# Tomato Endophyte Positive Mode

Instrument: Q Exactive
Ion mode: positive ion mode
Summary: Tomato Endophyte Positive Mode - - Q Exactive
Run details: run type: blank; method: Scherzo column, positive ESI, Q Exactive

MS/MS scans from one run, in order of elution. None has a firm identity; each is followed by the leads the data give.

{"spectrum": "F1", "precursor_mz": 425.2146, "z": "1+", "rt_s": 669, "mzs": [121.101, 123.042, 123.080, 137.057, 163.074, 177.089, 179.105, 181.083, 197.078, 209.078, 223.095, 237.110, 351.177, 425.213], "intensities": [10, 77, 12, 24, 9, 25, 12, 24, 9, 12, 12, 39, 20, 100], "assignment": ["C9H13+", "C5H8NaO2+", "C8H11O+", "C6H10NaO2+", "C10H11O2+", "C9H14NaO2+", "C9H16NaO2+", "C8H14NaO3+", "C8H14NaO4+", "C9H14NaO4+", "C10H16NaO4+", "C11H18NaO4+ (C9H16O4 lost)", "C17H28NaO6+ (C3H6O2 lost)", "C20H34NaO8+ precursor"]}
Interpretation: Likely formula C20H34O8 ([M+Na]+, ion C20H34NaO8+). Estimated probability 0.84.

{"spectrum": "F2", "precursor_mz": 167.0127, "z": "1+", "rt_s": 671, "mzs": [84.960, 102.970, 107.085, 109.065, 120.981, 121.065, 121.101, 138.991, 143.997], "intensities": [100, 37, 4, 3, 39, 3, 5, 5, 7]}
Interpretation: Likely inorganic or metal-containing ion. Estimated probability 0.80.

{"spectrum": "F3", "precursor_mz": 209.1899, "z": "1+", "rt_s": 673, "mzs": [83.086, 85.101, 93.070, 95.086, 107.086, 109.101, 117.959, 118.967, 121.101, 125.096, 135.117, 135.970, 153.127, 209.190], "intensities": [20, 21, 11, 24, 26, 16, 54, 11, 15, 27, 33, 27, 26, 100], "assignment": ["C6H11+ (C8H14O lost)", "C6H13+ (C8H12O lost)", "C7H9+ (C7H16O lost)", "C7H11+ (C7H14O lost)", "C8H11+ (C6H14O lost)", "C8H13+ (C6H12O lost)", "", "", "C9H13+ (C5H12O lost)", "C8H13O+ (C6H12 lost)", "C10H15+ (C4H10O lost)", "", "C10H17O+ (C4H8 lost)", "C14H25O+ precursor"]}
Interpretation: Composition C14H25O+; not identified further. Estimated probability 1.00.
Possible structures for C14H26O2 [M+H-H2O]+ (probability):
30% 2,4,7,9-Tetramethyl-5-decyne-4,7-diol, CC(C)CC(C)(O)C#CC(C)(O)CC(C)C
70% other

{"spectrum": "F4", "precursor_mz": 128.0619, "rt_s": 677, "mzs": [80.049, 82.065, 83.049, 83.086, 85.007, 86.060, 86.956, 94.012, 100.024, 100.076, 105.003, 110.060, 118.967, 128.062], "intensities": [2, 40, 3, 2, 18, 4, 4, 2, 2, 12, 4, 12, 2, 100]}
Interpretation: Formula: undetermined. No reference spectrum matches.

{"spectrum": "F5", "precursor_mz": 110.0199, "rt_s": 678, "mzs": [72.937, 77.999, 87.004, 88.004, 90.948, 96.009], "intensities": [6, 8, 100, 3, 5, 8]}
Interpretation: Reads as magnesium adduct ion (MgC2H4N3O+). Estimated probability 0.92.

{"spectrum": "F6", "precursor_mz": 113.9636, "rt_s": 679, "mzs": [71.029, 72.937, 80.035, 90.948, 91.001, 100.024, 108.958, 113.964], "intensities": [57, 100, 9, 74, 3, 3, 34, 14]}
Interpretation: Reads as iron adduct ion (FeC2H4NO+). Estimated probability 0.97.

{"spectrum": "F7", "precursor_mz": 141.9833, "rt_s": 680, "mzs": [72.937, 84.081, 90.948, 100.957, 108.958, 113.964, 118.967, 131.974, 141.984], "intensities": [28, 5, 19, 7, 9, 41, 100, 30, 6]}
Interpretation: Likely inorganic or metal-containing ion. Estimated probability 0.80.

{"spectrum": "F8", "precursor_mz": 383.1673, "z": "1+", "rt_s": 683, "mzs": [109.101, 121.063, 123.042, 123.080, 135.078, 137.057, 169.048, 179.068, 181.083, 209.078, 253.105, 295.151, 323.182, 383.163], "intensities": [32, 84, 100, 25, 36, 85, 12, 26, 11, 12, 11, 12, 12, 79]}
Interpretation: Fragments with one fitting formula: 123.080 C8H11O+, 109.101 C8H13+. Ranked ion formulas (unconfirmed): C17H28NaO8+ (93% of fragment height). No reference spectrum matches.

{"spectrum": "F9", "precursor_mz": 337.2346, "z": "1+", "rt_s": 685, "mzs": [81.070, 95.085, 107.085, 109.101, 121.101, 123.042, 123.080, 123.116, 137.096, 223.094, 249.110, 277.141, 279.155, 337.235], "intensities": [9, 9, 3, 9, 4, 5, 7, 3, 3, 5, 6, 3, 3, 100], "assignment": ["C6H9+", "C7H11+", "C8H11+", "C8H13+", "C9H13+", "C5H8NaO2+", "C8H11O+", "C9H15+", "C9H13O+", "C10H16NaO4+ (C8H18 lost)", "", "", "", "C18H34NaO4+ precursor"]}
Interpretation: Likely formula C18H34O4 ([M+Na]+, ion C18H34NaO4+). This scan alone may not settle the call. Estimated probability 0.71.

{"spectrum": "F10", "precursor_mz": 329.1568, "rt_s": 690, "mzs": [71.086, 81.070, 83.086, 95.086, 96.995, 97.101, 115.006, 123.041, 137.057, 181.083, 183.063, 197.079, 255.120, 329.157], "intensities": [7, 18, 17, 14, 73, 14, 12, 27, 33, 16, 34, 21, 39, 100], "assignment": ["C5H11+", "C6H9+", "C6H11+", "C7H11+", "", "C7H13+", "", "C5H8NaO2+", "C6H10NaO2+ (C8H16O5 lost)", "C8H14NaO3+ (C6H12O4 lost)", "C7H12NaO4+ (C7H14O3 lost)", "C8H14NaO4+ (C6H12O3 lost)", "C11H20NaO5+ (C3H6O2 lost)", "C14H26NaO7+ precursor"]}
Interpretation: Ion formula probably C14H26NaO7+. This ion alone may not settle the call. Estimated probability 0.72.

{"spectrum": "F11", "precursor_mz": 341.1571, "z": "1+", "rt_s": 696, "mzs": [95.085, 97.065, 109.101, 113.060, 121.101, 123.042, 123.080, 181.084, 183.063, 197.079, 209.079, 253.141, 323.147, 341.158], "intensities": [7, 8, 8, 3, 3, 11, 3, 8, 14, 12, 28, 11, 7, 100], "assignment": ["C7H11+", "C6H9O+", "C8H13+", "C6H9O2+", "C9H13+", "C5H8NaO2+", "C8H11O+", "C8H14NaO3+ (C7H12O4 lost)", "C7H12NaO4+ (C8H14O3 lost)", "C8H14NaO4+ (C7H12O3 lost)", "C9H14NaO4+ (C6H12O3 lost)", "C12H22NaO4+ (C3H4O3 lost)", "C15H24NaO6+ (H2O lost)", "C15H26NaO7+ precursor"]}
Interpretation: Ion formula probably C15H26NaO7+. Estimated probability 0.60.

{"spectrum": "F12", "precursor_mz": 311.1459, "z": "1+", "rt_s": 698, "mzs": [81.070, 95.085, 97.065, 107.086, 109.101, 123.042, 123.081, 137.057, 181.083, 195.100, 223.094, 237.110, 253.141, 311.146], "intensities": [11, 16, 10, 10, 13, 39, 13, 6, 10, 10, 10, 36, 16, 100], "assignment": ["C6H9+", "C7H11+", "C6H9O+", "C8H11+", "C8H13+", "C5H8NaO2+ (C9H16O4 lost)", "C8H11O+ (C6H13NaO5 lost)", "C6H10NaO2+ (C8H14O4 lost)", "C8H14NaO3+ (C6H10O3 lost)", "C9H16NaO3+ (C5H8O3 lost)", "C10H16NaO4+ (C4H8O2 lost)", "C11H18NaO4+ (C3H6O2 lost)", "C12H22NaO4+ (C2H2O2 lost)", "C14H24NaO6+ precursor"]}
Interpretation: Likely formula C14H24O6 ([M+Na]+, ion C14H24NaO6+). This scan alone may not settle the call. Estimated probability 0.72.

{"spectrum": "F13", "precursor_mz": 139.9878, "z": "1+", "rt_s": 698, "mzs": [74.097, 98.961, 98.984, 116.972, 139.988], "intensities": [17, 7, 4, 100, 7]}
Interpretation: Likely inorganic or metal-containing ion. Estimated probability 0.80.

{"spectrum": "F14", "precursor_mz": 323.1463, "z": "1+", "rt_s": 699, "mzs": [81.070, 93.070, 95.086, 107.086, 109.101, 121.101, 123.042, 123.081, 209.079, 235.131, 263.125, 265.105, 277.216, 323.146], "intensities": [6, 7, 11, 7, 7, 7, 9, 10, 13, 8, 6, 12, 9, 100], "assignment": ["C6H9+", "C7H9+", "C7H11+", "C8H11+", "C8H13+", "C9H13+", "C5H8NaO2+", "C8H11O+", "C9H14NaO4+ (C6H10O2 lost)", "C12H20NaO3+ (C3H4O3 lost)", "C13H20NaO4+ (C2H4O2 lost)", "C12H18NaO5+ (C3H6O lost)", "", "C15H24NaO6+ precursor"]}
Interpretation: Likely formula C15H24O6 ([M+Na]+, ion C15H24NaO6+). Estimated probability 0.81.

{"spectrum": "F15", "precursor_mz": 337.1043, "rt_s": 700, "mzs": [79.054, 81.070, 83.086, 93.070, 95.085, 97.101, 107.085, 109.101, 121.101, 123.117, 249.146, 279.119, 319.300, 337.104], "intensities": [16, 63, 30, 22, 63, 29, 21, 42, 19, 15, 16, 16, 22, 100], "assignment": ["C6H7+", "C6H9+", "C6H11+", "C7H9+", "C7H11+", "C7H13+", "C8H11+", "C8H13+", "C9H13+", "", "", "", "", "C18H18NaO5+ precursor"]}
Interpretation: Likely formula C18H18O5 ([M+Na]+, ion C18H18NaO5+). Estimated probability 0.78.

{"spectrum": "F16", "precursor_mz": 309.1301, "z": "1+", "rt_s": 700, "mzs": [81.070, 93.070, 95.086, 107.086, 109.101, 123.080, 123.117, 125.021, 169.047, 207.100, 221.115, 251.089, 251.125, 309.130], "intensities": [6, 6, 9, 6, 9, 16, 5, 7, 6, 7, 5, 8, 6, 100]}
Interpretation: Fragments with one fitting formula: 123.117 C9H15+, 123.080 C8H11O+, 109.101 C8H13+, 107.086 C8H11+, 95.086 C7H11+, 93.070 C7H9+, 81.070 C6H9+. Ranked ion formulas (unconfirmed): C12H25N2O3S2+ (72% of fragment height). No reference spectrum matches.

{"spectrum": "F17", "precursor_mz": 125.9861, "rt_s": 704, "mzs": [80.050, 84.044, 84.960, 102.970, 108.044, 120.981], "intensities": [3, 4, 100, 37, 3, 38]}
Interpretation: Reads as calcium adduct ion (CaC3H4NO2+). Estimated probability 0.65.

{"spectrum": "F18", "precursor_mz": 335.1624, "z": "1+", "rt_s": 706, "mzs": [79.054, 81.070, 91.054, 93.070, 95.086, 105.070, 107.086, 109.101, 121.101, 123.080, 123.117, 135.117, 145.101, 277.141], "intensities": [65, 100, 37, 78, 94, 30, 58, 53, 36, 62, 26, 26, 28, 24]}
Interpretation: Fragments with one fitting formula: 145.101 C11H13+, 135.117 C10H15+, 123.117 C9H15+, 123.080 C8H11O+, 121.101 C9H13+, 109.101 C8H13+, 107.086 C8H11+, 105.070 C8H9+, 95.086 C7H11+, 93.070 C7H9+, 91.054 C7H7+, 81.070 C6H9+, 79.054 C6H7+. Formula: undetermined. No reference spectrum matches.

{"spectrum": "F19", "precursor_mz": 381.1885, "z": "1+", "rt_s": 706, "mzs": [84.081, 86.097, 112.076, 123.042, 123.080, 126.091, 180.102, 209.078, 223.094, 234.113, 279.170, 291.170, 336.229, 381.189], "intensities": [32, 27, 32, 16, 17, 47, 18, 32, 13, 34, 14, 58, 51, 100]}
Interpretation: Fragments with one fitting formula: 126.091 C7H12NO+, 123.080 C8H11O+, 112.076 C6H10NO+, 86.097 C5H12N+, 84.081 C5H10N+. Formula: undetermined. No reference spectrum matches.

{"spectrum": "F20", "precursor_mz": 127.0388, "rt_s": 707, "mzs": [71.049, 79.054, 81.034, 81.070, 83.049, 84.960, 98.984, 99.044, 109.029, 109.065, 110.024, 116.972, 120.981, 127.039], "intensities": [12, 4, 14, 11, 3, 6, 2, 15, 14, 7, 5, 8, 2, 100], "assignment": ["C4H7O+ (C2O2 lost)", "", "C5H5O+ (CH2O2 lost)", "", "C5H7O+ (CO2 lost)", "", "", "C5H7O2+ (CO lost)", "C6H5O2+ (H2O lost)", "", "", "", "", "C6H7O3+ precursor"]}
Interpretation: Composition C6H7O3+; not identified further. This scan alone may not settle the call. Estimated probability 0.98.

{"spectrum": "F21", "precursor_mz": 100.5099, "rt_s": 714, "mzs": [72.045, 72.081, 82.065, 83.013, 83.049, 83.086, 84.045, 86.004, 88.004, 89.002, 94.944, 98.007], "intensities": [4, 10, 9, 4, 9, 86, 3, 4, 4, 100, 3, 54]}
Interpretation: Formula: undetermined. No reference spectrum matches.

{"spectrum": "F22", "precursor_mz": 329.1569, "rt_s": 718, "mzs": [71.086, 81.070, 83.086, 95.047, 95.086, 96.995, 97.101, 123.041, 137.057, 181.083, 183.063, 197.078, 255.121, 329.157], "intensities": [16, 12, 15, 11, 14, 96, 14, 26, 24, 22, 20, 16, 42, 100], "assignment": ["C5H11+", "C6H9+", "C6H11+", "C4H8NaO+", "C7H11+", "", "C7H13+", "C5H8NaO2+", "C6H10NaO2+ (C8H16O5 lost)", "C8H14NaO3+ (C6H12O4 lost)", "C7H12NaO4+ (C7H14O3 lost)", "C8H14NaO4+ (C6H12O3 lost)", "C11H20NaO5+ (C3H6O2 lost)", "C14H26NaO7+ precursor"]}
Interpretation: Ion formula probably C14H26NaO7+. This ion alone may not settle the call. Estimated probability 0.74.

{"spectrum": "F23", "precursor_mz": 696.5412, "z": "1+", "rt_s": 719, "mzs": [79.054, 81.070, 93.070, 94.065, 95.085, 96.081, 105.070, 119.085, 121.101, 250.253, 262.253, 280.263, 516.477, 518.491], "intensities": [7, 6, 7, 10, 6, 5, 4, 5, 5, 7, 100, 5, 17, 6], "assignment": ["C6H7+", "C6H9+", "C7H9+", "C6H8N+", "C7H11+", "C6H10N+", "C8H9+", "C9H11+", "C9H13+", "C17H32N+", "C18H32N+", "C18H34NO+", "C34H62NO2+ (C6H12O6 lost)", ""]}
Interpretation: Tentatively the lipid HexCer 34:3;O2 (C40H73NO8, [M+H]+). Estimated probability 0.56.

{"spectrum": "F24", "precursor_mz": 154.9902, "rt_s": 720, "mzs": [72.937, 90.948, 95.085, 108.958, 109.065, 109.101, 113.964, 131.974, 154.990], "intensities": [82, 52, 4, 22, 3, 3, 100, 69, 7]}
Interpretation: Likely inorganic or metal-containing ion. Estimated probability 0.80.

{"spectrum": "F25", "precursor_mz": 369.1885, "z": "1+", "rt_s": 722, "mzs": [81.070, 95.086, 112.076, 123.042, 123.080, 137.057, 179.104, 181.084, 197.079, 209.079, 223.094, 237.110, 295.151, 369.188], "intensities": [13, 13, 6, 40, 12, 17, 7, 25, 12, 12, 14, 21, 13, 100], "assignment": ["C6H9+", "C7H11+", "", "C5H8NaO2+", "C8H11O+", "C6H10NaO2+", "C9H16NaO2+ (C8H14O5 lost)", "C8H14NaO3+ (C9H16O4 lost)", "C8H14NaO4+ (C9H16O3 lost)", "C9H14NaO4+ (C8H16O3 lost)", "C10H16NaO4+ (C7H14O3 lost)", "C11H18NaO4+ (C6H12O3 lost)", "C14H24NaO5+ (C3H6O2 lost)", "C17H30NaO7+ precursor"]}
Interpretation: Likely formula C17H30O7 ([M+Na]+, ion C17H30NaO7+). This scan alone may not settle the call. Estimated probability 0.81.

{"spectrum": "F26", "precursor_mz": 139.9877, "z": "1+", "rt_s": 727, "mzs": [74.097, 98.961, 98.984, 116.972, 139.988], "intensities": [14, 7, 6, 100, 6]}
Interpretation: Likely inorganic or metal-containing ion. Estimated probability 0.80.

{"spectrum": "F27", "precursor_mz": 397.1835, "z": "1+", "rt_s": 727, "mzs": [81.070, 95.085, 109.101, 119.086, 123.042, 123.080, 135.117, 137.057, 209.078, 291.169, 336.228, 376.753, 377.253, 397.182], "intensities": [18, 31, 24, 14, 36, 19, 15, 17, 50, 21, 50, 54, 17, 100], "assignment": ["C6H9+", "C7H11+", "C8H13+", "C9H11+", "C5H8NaO2+", "C8H11O+", "C10H15+", "C6H10NaO2+", "C9H14NaO4+ (C9H16O4 lost)", "", "", "", "", "C18H30NaO8+ precursor"]}
Interpretation: Ion formula probably C18H30NaO8+. This spectrum alone may not be enough to confirm it. Estimated probability 0.61.

{"spectrum": "F28", "precursor_mz": 323.1464, "z": "1+", "rt_s": 729, "mzs": [81.070, 93.070, 95.086, 107.086, 109.065, 109.101, 123.042, 123.080, 137.059, 209.079, 235.131, 265.104, 277.216, 323.146], "intensities": [9, 5, 12, 7, 5, 6, 8, 9, 3, 11, 9, 10, 8, 100], "assignment": ["C6H9+", "C7H9+", "C7H11+", "C8H11+", "C7H9O+", "C8H13+", "C5H8NaO2+", "C8H11O+", "", "C9H14NaO4+ (C6H10O2 lost)", "C12H20NaO3+ (C3H4O3 lost)", "C12H18NaO5+ (C3H6O lost)", "", "C15H24NaO6+ precursor"]}
Interpretation: Likely formula C15H24O6 ([M+Na]+, ion C15H24NaO6+). Estimated probability 0.80.

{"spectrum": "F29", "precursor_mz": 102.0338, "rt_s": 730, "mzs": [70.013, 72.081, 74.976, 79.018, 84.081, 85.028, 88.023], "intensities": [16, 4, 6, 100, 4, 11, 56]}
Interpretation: Formula: undetermined. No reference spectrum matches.
